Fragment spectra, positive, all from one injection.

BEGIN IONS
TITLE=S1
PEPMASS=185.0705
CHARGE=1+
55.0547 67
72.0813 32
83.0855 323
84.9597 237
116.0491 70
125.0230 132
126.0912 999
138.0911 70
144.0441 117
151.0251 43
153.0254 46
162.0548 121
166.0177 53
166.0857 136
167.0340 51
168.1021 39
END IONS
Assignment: Best ion formula, uncertain: C11H9N2O+. This ion alone may not settle the call. Some main peaks are unassigned, so the spectrum may be mixed. Eluted at 1.7 min.

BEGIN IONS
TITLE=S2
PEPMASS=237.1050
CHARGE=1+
90.0374 58 C3H8NS+
118.0322 68 C4H8NOS+
162.0564 36
179.1190 59
237.1055 999 precursor
END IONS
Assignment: Best ion formula, uncertain: C12H17N2OS+. Estimated probability 0.59. Eluted at 1.8 min.

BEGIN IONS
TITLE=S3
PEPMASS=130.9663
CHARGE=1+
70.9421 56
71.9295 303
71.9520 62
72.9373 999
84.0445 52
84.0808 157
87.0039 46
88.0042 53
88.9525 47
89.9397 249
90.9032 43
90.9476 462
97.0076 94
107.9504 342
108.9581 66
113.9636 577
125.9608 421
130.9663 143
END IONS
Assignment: Likely inorganic or metal-containing ion. Estimated probability 0.80. Eluted at 1.8 min.

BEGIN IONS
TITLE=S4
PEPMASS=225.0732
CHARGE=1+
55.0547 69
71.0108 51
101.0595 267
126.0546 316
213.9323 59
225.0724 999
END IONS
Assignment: Low-mass fragments fit 101.0595 C5H9O2+, 55.0547 C4H7+. No confident formula. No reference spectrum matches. Eluted at 1.8 min.

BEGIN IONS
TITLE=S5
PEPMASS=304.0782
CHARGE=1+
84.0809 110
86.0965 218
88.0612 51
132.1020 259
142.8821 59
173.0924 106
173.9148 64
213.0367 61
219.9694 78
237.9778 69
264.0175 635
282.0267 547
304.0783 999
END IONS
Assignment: Low-mass fragments fit 132.1020 C6H14NO2+, 86.0965 C5H12N+, 84.0809 C5H10N+. Commonly read as 86.0965 (leucine or isoleucine immonium), 84.0809 (lysine or pipecolate immonium), though other structures fit. No confident formula. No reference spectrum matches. Eluted at 1.8 min.

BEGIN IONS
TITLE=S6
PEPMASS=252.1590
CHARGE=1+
91.9536 22
102.0396 22
148.1150 22
190.1225 121 C12H16NO+ loss of C2H6O2
252.1588 999 precursor
END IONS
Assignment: Ion C14H22NO3+, likely [M+H]+ of C14H21NO3; structure open. Estimated probability 0.71. Eluted at 1.8 min.

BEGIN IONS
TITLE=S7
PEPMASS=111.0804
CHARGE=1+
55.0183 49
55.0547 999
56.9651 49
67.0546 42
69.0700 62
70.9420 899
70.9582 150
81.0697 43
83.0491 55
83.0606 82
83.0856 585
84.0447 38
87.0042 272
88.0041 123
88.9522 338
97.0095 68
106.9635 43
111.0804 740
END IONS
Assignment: Composition C7H11O+; not identified further. Eluted at 1.8 min.

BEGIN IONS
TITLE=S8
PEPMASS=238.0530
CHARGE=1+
78.9475 26
83.8735 28
84.0806 36
84.9594 27
90.0368 40 C3H8NS+
133.0861 37
137.1078 36
150.0374 149 C8H8NS+ loss of C3H4O3
159.8299 33
179.1175 70
192.0475 333 C10H10NOS+ loss of CH2O2
238.0531 999 precursor
END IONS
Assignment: Best ion formula, uncertain: C11H12NO3S+. Estimated probability 0.61. Eluted at 1.8 min.

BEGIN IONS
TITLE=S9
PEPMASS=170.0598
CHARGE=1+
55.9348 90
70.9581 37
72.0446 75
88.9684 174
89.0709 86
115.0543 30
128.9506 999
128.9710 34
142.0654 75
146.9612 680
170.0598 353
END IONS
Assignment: Composition C11H8NO+; not identified further. Some main peaks are unassigned, so the spectrum may be mixed. Eluted at 1.8 min.

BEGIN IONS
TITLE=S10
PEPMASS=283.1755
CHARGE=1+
63.0584 33
66.9926 44
89.0597 999 C4H9O2+
115.0991 32
124.0394 46
133.0859 352 C6H13O3+
187.1818 36
265.0223 181
END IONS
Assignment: Tentatively Hexaethylene glycol, OCCOCCOCCOCCOCCOCCO (C12H26O7, [M+H]+). Class: Organooxygen compounds. Estimated probability 0.62. Eluted at 1.8 min.
Chance of each structure for C12H26O7 [M+H]+: Hexaethylene glycol, OCCOCCOCCOCCOCCOCCO: 0.62 | not listed: 0.38

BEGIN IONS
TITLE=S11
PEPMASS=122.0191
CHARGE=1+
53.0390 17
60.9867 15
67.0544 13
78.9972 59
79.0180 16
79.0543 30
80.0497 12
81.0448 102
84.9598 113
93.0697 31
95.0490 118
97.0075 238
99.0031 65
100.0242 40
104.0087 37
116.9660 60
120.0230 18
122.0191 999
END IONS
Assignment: Losses from the precursor: H2O to 104.0087. No confident formula. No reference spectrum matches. Eluted at 1.8 min.

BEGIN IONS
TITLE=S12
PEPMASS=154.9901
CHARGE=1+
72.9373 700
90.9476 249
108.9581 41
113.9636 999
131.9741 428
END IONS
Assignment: Likely inorganic or metal-containing ion. Estimated probability 0.80. Eluted at 1.9 min.

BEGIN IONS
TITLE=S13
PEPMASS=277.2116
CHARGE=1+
62.0604 67 C2H8NO+
68.0750 58
84.0810 126 C5H10N+
86.8703 53
102.0918 71 C5H12NO+
156.1383 858 C9H18NO+
174.1489 999 C9H20NO2+
186.0914 431
188.0711 103
260.0918 86
277.2114 277 precursor
END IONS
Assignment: Best ion formula, uncertain: C13H29N2O4+. Estimated probability 0.66. Eluted at 1.9 min.

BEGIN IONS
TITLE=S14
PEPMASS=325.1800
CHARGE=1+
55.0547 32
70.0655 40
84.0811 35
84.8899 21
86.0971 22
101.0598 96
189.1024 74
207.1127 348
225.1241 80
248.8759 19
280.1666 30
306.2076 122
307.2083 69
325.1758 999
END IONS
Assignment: Low-mass fragments fit 101.0598 C5H9O2+, 84.0811 C5H10N+, 70.0655 C4H8N+, 55.0547 C4H7+. No confident formula. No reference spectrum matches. Eluted at 1.9 min.

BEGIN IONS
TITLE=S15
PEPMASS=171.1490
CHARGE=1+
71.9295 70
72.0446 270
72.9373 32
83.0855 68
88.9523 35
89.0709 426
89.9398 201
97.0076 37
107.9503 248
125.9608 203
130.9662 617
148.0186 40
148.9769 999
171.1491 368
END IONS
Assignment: Best ion formula, uncertain: C9H19N2O+. Some main peaks are unassigned, so the spectrum may be mixed. Eluted at 1.9 min.

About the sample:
Source: Mus musculus
MS platform: Q Exactive
Material: stool
Latitude and longitude as deposited: 42.06 N, 87.67 W
Method: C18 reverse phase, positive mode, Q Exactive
Time: surgery
Extract: methanol-water (1:1)
Strain: C57BL/6N
Sleep: sleep deprivation
Treatment: BBS (control)
Title: ONR Primary - Stool
Repository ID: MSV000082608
